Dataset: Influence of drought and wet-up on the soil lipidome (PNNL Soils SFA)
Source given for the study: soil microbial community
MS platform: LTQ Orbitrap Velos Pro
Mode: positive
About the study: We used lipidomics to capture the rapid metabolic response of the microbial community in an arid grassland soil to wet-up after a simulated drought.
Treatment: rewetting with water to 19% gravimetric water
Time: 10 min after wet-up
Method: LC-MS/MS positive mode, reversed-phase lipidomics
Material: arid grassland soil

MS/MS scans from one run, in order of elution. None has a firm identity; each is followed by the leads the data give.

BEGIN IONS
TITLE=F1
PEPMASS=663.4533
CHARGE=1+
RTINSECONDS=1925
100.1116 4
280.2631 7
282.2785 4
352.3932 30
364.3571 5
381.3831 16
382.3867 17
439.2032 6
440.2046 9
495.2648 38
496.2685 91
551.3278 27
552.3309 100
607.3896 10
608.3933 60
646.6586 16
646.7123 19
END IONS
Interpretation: Composition C42H64O4P+; not identified further.

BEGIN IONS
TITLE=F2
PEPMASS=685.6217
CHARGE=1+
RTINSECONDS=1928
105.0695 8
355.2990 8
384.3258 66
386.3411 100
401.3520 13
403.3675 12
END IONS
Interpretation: Best ion formula, uncertain: C44H81N2O3+. Confidence 0.67.
Peak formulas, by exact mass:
m/z 105.0695 C8H9+
m/z 355.2990 C25H39O+
m/z 384.3258 C26H42NO+
m/z 386.3411 C26H44NO+
m/z 401.3520 C26H45N2O+
m/z 403.3675 C26H47N2O+
Ranked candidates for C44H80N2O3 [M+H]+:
CCCCCCCCCCCCCCCCCC(=O)NCc1cccc(CNC(=O)CCCCCCCCCCC(O)CCCCCC)c1 0.15
CCCCCCCCCCCCCCCCCC(=O)NCc1ccc(CNC(=O)CCCCCCCCCCC(O)CCCCCC)cc1 (in silico) 0.04
something else 0.81

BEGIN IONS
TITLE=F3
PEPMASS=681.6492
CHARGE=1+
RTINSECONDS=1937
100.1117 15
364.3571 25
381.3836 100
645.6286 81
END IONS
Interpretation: Tentatively CCCCCCC(O)CCCCCCCCCCC(=O)NCCCCCCNC(=O)CCCCCCCCCCC(O)CCCCCC or a related isomer (C42H84N2O4, [M+H]+). Class: Fatty Acyls. Confidence 0.58.
Peak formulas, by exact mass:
m/z 100.1117 C6H14N+
m/z 364.3571 C24H46NO+
m/z 381.3836 C24H49N2O+
m/z 645.6286 C42H81N2O2+ (2 H2O lost)
Ranked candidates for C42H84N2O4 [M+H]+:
CCCCCCC(O)CCCCCCCCCCC(=O)NCCCCCCNC(=O)CCCCCCCCCCC(O)CCCCCC 0.58
something else 0.42

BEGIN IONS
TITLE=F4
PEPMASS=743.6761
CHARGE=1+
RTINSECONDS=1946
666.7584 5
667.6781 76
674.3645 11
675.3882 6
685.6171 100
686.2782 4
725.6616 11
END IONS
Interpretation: Best ion formula, uncertain: C49H88N2NaO+. This scan alone may not settle the call.

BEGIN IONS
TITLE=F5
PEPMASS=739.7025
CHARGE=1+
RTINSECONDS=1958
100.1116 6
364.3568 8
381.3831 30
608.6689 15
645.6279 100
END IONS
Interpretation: By mass alone: 100.1116 C6H14N+. Candidate ion formulas, none certain: C49H91N2O2+ 0.44.

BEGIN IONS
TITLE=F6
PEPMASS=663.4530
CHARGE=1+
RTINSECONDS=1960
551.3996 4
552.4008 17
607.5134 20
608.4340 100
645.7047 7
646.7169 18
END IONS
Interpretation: [M+H]+ of C42H63O4P, probably Tris(2,4-di-tert-butylphenyl)phosphate, CC(C)(C)c1ccc(OP(=O)(Oc2ccc(C(C)(C)C)cc2C(C)(C)C)Oc2ccc(C(C)(C)C)cc2C(C)(C)C)c(C(C)(C)C)c1. Class: Organic phosphoric acids and derivatives. This scan alone may not settle the call. Confidence 0.77.
Peak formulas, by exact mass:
m/z 608.4340 C39H61O3P+•
Ranked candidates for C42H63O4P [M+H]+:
Tris(2,4-di-tert-butylphenyl)phosphate, CC(C)(C)c1ccc(OP(=O)(Oc2ccc(C(C)(C)C)cc2C(C)(C)C)Oc2ccc(C(C)(C)C)cc2C(C)(C)C)c(C(C)(C)C)c1 0.77
something else 0.23

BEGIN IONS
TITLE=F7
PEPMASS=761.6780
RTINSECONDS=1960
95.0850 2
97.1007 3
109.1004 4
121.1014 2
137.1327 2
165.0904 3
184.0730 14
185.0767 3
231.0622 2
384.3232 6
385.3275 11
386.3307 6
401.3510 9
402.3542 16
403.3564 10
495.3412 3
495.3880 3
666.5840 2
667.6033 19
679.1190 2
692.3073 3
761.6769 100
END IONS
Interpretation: By mass alone: 137.1327 C10H17+, 121.1014 C9H13+, 109.1004 C8H13+, 97.1007 C7H13+, 95.0850 C7H11+.

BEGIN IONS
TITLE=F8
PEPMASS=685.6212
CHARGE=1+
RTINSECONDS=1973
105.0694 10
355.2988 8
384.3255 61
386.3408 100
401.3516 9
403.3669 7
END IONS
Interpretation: Best ion formula, uncertain: C44H81N2O3+. Confidence 0.67.
Peak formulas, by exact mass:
m/z 105.0694 C8H9+
m/z 355.2988 C25H39O+
m/z 384.3255 C26H42NO+
m/z 386.3408 C26H44NO+
m/z 401.3516 C26H45N2O+
m/z 403.3669 C26H47N2O+
Ranked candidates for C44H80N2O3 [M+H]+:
CCCCCCCCCCCCCCCCCC(=O)NCc1cccc(CNC(=O)CCCCCCCCCCC(O)CCCCCC)c1 0.15
CCCCCCCCCCCCCCCCCC(=O)NCc1ccc(CNC(=O)CCCCCCCCCCC(O)CCCCCC)cc1 (in silico) 0.04
something else 0.81

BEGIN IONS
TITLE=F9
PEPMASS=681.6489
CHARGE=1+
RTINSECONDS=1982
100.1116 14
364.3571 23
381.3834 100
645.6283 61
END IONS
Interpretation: Tentatively CCCCCCC(O)CCCCCCCCCCC(=O)NCCCCCCNC(=O)CCCCCCCCCCC(O)CCCCCC or a related isomer (C42H84N2O4, [M+H]+). Class: Fatty Acyls. Confidence 0.59.
Peak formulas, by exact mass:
m/z 100.1116 C6H14N+
m/z 364.3571 C24H46NO+
m/z 381.3834 C24H49N2O+
m/z 645.6283 C42H81N2O2+ (2 H2O lost)
Ranked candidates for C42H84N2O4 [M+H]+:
CCCCCCC(O)CCCCCCCCCCC(=O)NCCCCCCNC(=O)CCCCCCCCCCC(O)CCCCCC 0.59
something else 0.41

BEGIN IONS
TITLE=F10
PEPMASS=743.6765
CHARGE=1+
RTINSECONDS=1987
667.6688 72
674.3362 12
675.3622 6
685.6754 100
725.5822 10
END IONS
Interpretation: Best ion formula, uncertain: C49H88N2NaO+. This scan alone may not settle the call. Some main peaks are unassigned, so the spectrum may be mixed.

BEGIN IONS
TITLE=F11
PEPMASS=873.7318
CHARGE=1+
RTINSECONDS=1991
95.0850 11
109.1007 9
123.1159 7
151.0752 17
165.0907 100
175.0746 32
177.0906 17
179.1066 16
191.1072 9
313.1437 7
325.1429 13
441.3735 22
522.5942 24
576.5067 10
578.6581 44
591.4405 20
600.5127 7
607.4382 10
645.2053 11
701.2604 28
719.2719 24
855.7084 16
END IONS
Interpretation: By mass alone: 123.1159 C9H15+, 109.1007 C8H13+, 95.0850 C7H11+.

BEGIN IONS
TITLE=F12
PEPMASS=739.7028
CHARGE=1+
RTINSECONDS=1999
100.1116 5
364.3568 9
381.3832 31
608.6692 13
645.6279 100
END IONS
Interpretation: Candidate ion formulas, none certain: C49H91N2O2+ 0.54. Assuming C49H91N2O2+: fragments: 645.6279 C42H81N2O2+, 608.6692 C41H86NO+, 381.3832 C24H49N2O+, 364.3568 C24H46NO+, 100.1116 C6H14N+.

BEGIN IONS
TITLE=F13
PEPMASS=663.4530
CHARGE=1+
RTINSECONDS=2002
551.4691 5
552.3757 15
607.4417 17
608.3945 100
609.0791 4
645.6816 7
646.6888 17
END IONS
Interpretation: [M+H]+ of C42H63O4P, probably Tris(2,4-di-tert-butylphenyl)phosphate, CC(C)(C)c1ccc(OP(=O)(Oc2ccc(C(C)(C)C)cc2C(C)(C)C)Oc2ccc(C(C)(C)C)cc2C(C)(C)C)c(C(C)(C)C)c1. Class: Organic phosphoric acids and derivatives. This scan alone may not settle the call. Confidence 0.77.
Peak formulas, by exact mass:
m/z 608.3945 C38H57O4P+•
Ranked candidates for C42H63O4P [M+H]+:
Tris(2,4-di-tert-butylphenyl)phosphate, CC(C)(C)c1ccc(OP(=O)(Oc2ccc(C(C)(C)C)cc2C(C)(C)C)Oc2ccc(C(C)(C)C)cc2C(C)(C)C)c(C(C)(C)C)c1 0.77
something else 0.23

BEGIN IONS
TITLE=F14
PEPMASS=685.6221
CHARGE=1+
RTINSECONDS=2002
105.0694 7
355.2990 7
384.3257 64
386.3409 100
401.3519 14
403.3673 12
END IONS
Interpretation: Best ion formula, uncertain: C44H81N2O3+. Confidence 0.67.
Peak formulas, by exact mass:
m/z 105.0694 C8H9+
m/z 355.2990 C25H39O+
m/z 384.3257 C26H42NO+
m/z 386.3409 C26H44NO+
m/z 401.3519 C26H45N2O+
m/z 403.3673 C26H47N2O+
Ranked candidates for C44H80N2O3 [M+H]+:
CCCCCCCCCCCCCCCCCC(=O)NCc1cccc(CNC(=O)CCCCCCCCCCC(O)CCCCCC)c1 0.15
CCCCCCCCCCCCCCCCCC(=O)NCc1ccc(CNC(=O)CCCCCCCCCCC(O)CCCCCC)cc1 (in silico) 0.04
something else 0.81

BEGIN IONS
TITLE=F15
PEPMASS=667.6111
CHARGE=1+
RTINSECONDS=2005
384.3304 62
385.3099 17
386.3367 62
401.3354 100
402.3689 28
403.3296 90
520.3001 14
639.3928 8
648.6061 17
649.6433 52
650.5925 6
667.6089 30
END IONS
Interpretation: Best ion formula, uncertain: C44H79N2O2+. This scan alone may not settle the call. Some main peaks are unassigned, so the spectrum may be mixed.

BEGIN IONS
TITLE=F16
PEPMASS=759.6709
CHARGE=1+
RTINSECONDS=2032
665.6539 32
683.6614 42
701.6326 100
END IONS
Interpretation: Candidate ion formulas, none certain: C44H92N2O5P+ 0.09.
